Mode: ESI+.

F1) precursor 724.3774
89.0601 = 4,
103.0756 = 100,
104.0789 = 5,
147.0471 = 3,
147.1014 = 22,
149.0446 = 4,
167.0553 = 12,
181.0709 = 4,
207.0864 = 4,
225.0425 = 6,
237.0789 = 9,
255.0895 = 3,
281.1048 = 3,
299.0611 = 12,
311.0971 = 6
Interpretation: Ranked ion formulas (unconfirmed): C33H58NO16+ 0.18. tR 9.3 min.

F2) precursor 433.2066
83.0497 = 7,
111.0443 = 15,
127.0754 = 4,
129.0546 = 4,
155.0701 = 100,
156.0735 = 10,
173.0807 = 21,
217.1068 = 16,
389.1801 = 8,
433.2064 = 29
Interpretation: Tentatively 1,4,7,14,17,20-hexaoxacyclohexacosane-8,13,21,26-tetrone, O=C1CCCCC(=O)OCCOCCOC(=O)CCCCC(=O)OCCOCCO1 (C20H32O10, [M+H]+). Class: Carboxylic acids and derivatives. tR 9.6 min.
Structure candidates for C20H32O10 [M+H]+, most likely first: 1,4,7,14,17,20-hexaoxacyclohexacosane-8,13,21,26-tetrone, O=C1CCCCC(=O)OCCOCCOC(=O)CCCCC(=O)OCCOCCO1 67% | something else 33%
Peak assignments: 433.2064 precursor | 389.1801 C18H29O9+ (loss of C2H4O) | 217.1068 C10H17O5+ | 129.0546 C6H9O3+ | 127.0754 C7H11O2+ | 111.0443 C6H7O2+ | 83.0497 C5H7O+

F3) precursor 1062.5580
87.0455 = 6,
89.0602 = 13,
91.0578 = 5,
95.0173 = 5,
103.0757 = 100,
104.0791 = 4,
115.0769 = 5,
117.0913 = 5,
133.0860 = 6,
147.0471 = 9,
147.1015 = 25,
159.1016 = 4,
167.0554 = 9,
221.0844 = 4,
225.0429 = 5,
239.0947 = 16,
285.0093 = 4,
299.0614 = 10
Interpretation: Low-mass fragments fit 89.0602 C4H9O2+, 87.0455 C4H7O2+. tR 9.6 min.

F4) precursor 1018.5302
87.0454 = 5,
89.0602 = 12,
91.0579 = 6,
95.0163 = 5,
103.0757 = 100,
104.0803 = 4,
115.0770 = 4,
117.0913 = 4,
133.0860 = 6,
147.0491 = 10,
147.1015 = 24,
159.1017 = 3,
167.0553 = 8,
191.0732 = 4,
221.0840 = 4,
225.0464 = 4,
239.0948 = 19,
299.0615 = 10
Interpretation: Low-mass fragments fit 89.0602 C4H9O2+, 87.0454 C4H7O2+. tR 9.7 min.

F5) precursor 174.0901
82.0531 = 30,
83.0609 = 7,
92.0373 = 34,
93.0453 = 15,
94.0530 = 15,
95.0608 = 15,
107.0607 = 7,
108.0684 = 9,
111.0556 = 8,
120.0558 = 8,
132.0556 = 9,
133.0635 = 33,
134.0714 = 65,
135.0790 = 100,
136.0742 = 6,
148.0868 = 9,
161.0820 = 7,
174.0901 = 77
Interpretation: No annotation. tR 9.8 min.

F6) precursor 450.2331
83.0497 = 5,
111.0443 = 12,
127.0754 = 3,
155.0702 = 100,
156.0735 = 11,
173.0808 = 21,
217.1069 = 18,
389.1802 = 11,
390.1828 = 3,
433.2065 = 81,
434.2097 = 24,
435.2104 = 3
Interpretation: [M+NH4]+ of C20H32O10, probably 1,4,7,14,17,20-hexaoxacyclohexacosane-8,13,21,26-tetrone, O=C1CCCCC(=O)OCCOCCOC(=O)CCCCC(=O)OCCOCCO1. Class: Carboxylic acids and derivatives. tR 9.8 min.
Structure candidates for C20H32O10 [M+NH4]+, most likely first: 1,4,7,14,17,20-hexaoxacyclohexacosane-8,13,21,26-tetrone, O=C1CCCCC(=O)OCCOCCOC(=O)CCCCC(=O)OCCOCCO1 74% | something else 26%
Peak assignments: 433.2065 C20H33O10+ (loss of NH3) | 389.1802 C18H29O9+ (loss of C2H7NO) | 217.1069 C10H17O5+ | 111.0443 C6H7O2+ | 83.0497 C5H7O+

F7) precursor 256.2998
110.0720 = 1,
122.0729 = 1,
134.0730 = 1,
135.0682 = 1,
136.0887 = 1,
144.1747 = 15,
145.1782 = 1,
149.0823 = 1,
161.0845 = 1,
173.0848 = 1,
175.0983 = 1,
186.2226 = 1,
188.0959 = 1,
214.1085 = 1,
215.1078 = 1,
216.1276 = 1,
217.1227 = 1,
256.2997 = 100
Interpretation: Ion formula C17H38N+; adduct and structure open. Class: Organonitrogen compounds. A better scan would help confirm this. tR 10.0 min.
Peak assignments: 256.2997 precursor | 186.2226 C12H28N+ (loss of C5H10) | 144.1747 C9H22N+

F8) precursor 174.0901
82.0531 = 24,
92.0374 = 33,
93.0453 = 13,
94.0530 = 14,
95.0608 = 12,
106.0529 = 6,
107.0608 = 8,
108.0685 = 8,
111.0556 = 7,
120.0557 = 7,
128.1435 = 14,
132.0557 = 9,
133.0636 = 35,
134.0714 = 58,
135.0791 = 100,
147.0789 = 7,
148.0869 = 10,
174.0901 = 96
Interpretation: Unknown. tR 10.1 min.

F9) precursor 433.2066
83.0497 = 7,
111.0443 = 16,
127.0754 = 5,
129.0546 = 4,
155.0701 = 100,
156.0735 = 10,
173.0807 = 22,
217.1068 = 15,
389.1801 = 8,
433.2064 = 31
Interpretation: Tentatively 1,4,7,14,17,20-hexaoxacyclohexacosane-8,13,21,26-tetrone, O=C1CCCCC(=O)OCCOCCOC(=O)CCCCC(=O)OCCOCCO1 (C20H32O10, [M+H]+). Class: Carboxylic acids and derivatives. tR 10.2 min.
Structure candidates for C20H32O10 [M+H]+, most likely first: 1,4,7,14,17,20-hexaoxacyclohexacosane-8,13,21,26-tetrone, O=C1CCCCC(=O)OCCOCCOC(=O)CCCCC(=O)OCCOCCO1 67% | something else 33%
Peak assignments: 433.2064 precursor | 389.1801 C18H29O9+ (loss of C2H4O) | 217.1068 C10H17O5+ | 129.0546 C6H9O3+ | 127.0754 C7H11O2+ | 111.0443 C6H7O2+ | 83.0497 C5H7O+

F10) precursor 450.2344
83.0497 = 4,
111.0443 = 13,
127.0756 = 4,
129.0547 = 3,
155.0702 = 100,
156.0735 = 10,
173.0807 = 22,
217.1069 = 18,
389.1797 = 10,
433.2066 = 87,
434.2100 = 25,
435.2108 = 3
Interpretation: [M+NH4]+ of C20H32O10, probably 1,4,7,14,17,20-hexaoxacyclohexacosane-8,13,21,26-tetrone, O=C1CCCCC(=O)OCCOCCOC(=O)CCCCC(=O)OCCOCCO1. Class: Carboxylic acids and derivatives. tR 10.4 min.
Structure candidates for C20H32O10 [M+NH4]+, most likely first: 1,4,7,14,17,20-hexaoxacyclohexacosane-8,13,21,26-tetrone, O=C1CCCCC(=O)OCCOCCOC(=O)CCCCC(=O)OCCOCCO1 74% | something else 26%
Peak assignments: 433.2066 C20H33O10+ (loss of NH3) | 389.1797 C18H29O9+ (loss of C2H7NO) | 217.1069 C10H17O5+ | 127.0756 C7H11O2+ | 111.0443 C6H7O2+ | 83.0497 C5H7O+

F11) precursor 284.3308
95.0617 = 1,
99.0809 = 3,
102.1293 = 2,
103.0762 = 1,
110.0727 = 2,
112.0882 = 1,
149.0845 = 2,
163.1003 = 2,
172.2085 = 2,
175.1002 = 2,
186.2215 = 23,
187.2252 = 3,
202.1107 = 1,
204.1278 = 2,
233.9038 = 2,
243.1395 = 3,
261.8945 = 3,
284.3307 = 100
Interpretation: Best ion formula, uncertain: C19H42N+. A better scan would help confirm this. tR 10.6 min.
Peak assignments: 284.3307 precursor | 186.2215 C12H28N+ (loss of C7H14) | 102.1293 C6H16N+

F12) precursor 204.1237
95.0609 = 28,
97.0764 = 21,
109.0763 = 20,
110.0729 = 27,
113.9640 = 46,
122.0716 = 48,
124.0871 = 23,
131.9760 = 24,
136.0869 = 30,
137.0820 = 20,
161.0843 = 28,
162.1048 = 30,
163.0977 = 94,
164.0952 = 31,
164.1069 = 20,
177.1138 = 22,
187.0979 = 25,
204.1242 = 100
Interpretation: Ion formula C10H14N5+; adduct and structure open. A better scan would help confirm this. tR 10.7 min.
Peak assignments: 204.1242 precursor | 187.0979 C10H11N4+ (loss of NH3) | 164.0952 C7H10N5+ (loss of C3H4) | 163.0977 C8H11N4+ (loss of C2H3N) | 137.0820 C6H9N4+ (loss of C4H5N) | 136.0869 C7H10N3+ (loss of C3H4N2) | 124.0871 C6H10N3+ (loss of C4H4N2) | 122.0716 C6H8N3+ (loss of C4H6N2) | 110.0729 C5H8N3+ (loss of C5H6N2) | 109.0763 C6H9N2+ (loss of C4H5N3) | 97.0764 C5H9N2+ | 95.0609 C5H7N2+

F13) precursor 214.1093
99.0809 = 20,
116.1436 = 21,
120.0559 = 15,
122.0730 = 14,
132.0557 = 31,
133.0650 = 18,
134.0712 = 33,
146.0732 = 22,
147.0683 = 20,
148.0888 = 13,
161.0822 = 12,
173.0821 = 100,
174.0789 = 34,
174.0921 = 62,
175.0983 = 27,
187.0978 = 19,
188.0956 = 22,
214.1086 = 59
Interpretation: Ion formula C11H12N5+; adduct and structure open. A better scan would help confirm this. tR 10.7 min.
Peak assignments: 214.1086 precursor | 187.0978 C10H11N4+ (loss of HCN) | 174.0789 C8H8N5+ (loss of C3H4) | 161.0822 C8H9N4+ (loss of C3H3N) | 148.0888 C8H10N3+ (loss of C3H2N2) | 147.0683 C7H7N4+ (loss of C4H5N) | 146.0732 C8H8N3+ (loss of C3H4N2) | 134.0712 C7H8N3+ (loss of C4H4N2) | 132.0557 C7H6N3+ (loss of C4H6N2) | 122.0730 C6H8N3+ (loss of C5H4N2) | 120.0559 C6H6N3+ (loss of C5H6N2)

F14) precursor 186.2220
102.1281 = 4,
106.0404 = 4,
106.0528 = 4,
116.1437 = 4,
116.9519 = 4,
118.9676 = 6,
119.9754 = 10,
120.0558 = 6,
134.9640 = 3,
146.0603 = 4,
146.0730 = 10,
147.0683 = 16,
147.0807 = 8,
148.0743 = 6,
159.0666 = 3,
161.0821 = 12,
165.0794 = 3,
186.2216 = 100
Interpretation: Best ion formula, uncertain: C12H28N+. Possibly formed in the source. tR 10.7 min.

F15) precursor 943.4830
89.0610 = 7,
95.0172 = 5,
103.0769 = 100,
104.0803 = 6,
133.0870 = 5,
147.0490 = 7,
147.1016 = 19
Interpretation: Low-mass fragments fit 103.0769 C5H11O2+, 89.0610 C4H9O2+. tR 10.8 min.

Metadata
Species: Homo sapiens
Instrument: Q Exactive
Study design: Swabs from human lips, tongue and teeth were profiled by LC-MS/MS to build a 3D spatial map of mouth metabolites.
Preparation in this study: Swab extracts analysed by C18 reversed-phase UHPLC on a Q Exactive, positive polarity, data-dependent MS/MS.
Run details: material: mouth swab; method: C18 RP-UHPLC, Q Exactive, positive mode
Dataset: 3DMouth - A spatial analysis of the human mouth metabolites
Keywords: Human, Swab, Mouth, Teeth
